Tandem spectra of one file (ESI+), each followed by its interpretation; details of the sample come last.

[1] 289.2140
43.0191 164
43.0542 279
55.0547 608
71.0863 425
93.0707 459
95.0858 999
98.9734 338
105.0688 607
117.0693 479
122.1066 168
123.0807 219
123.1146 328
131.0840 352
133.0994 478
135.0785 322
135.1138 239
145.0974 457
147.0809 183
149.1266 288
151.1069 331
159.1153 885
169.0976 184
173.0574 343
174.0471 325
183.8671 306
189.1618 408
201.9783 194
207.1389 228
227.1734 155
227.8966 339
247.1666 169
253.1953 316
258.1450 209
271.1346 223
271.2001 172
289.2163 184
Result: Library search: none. No confident formula. Mass differences fit C3H6 to 247.1666. Small ions: 117.0693 C9H9+, 95.0858 C7H11+, 93.0707 C7H9+, 71.0863 C5H11+, 55.0547 C4H7+, 43.0542 C3H7+.

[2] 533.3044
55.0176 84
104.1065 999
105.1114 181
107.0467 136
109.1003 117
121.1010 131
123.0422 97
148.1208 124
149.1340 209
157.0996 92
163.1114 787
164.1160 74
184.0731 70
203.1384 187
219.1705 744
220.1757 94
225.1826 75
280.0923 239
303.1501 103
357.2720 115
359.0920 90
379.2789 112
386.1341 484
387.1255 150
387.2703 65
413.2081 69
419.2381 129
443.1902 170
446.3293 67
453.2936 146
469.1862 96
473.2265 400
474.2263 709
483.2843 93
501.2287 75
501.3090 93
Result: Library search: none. No confident formula. Mass differences fit C6H8O6 to 357.2720. Small ions: 121.1010 C9H13+, 104.1065 C5H14NO+, 55.0176 C3H3O+. Often a marker: 104.1065 (choline); isomers are possible.

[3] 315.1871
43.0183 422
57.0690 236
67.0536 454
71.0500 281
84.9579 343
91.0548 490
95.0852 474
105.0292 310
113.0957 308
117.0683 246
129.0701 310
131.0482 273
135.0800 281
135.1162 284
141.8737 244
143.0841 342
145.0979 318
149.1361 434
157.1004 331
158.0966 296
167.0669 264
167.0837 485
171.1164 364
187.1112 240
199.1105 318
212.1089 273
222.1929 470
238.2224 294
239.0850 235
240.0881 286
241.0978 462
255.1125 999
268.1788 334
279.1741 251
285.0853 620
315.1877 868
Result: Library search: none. No confident formula. Small ions: 171.1164 C13H15+, 158.0966 C11H12N+, 135.1162 C10H15+, 129.0701 C10H9+, 95.0852 C7H11+, 91.0548 C7H7+, 71.0500 C4H7O+, 67.0536 C5H7+, 57.0690 C4H9+, 43.0183 C2H3O+. Often a marker: 91.0548 (benzyl or tropylium); isomers are possible.

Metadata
Organism or sample type: Homo sapiens
Mass spectrometer: 6545 Q-TOF LC/MS
Title: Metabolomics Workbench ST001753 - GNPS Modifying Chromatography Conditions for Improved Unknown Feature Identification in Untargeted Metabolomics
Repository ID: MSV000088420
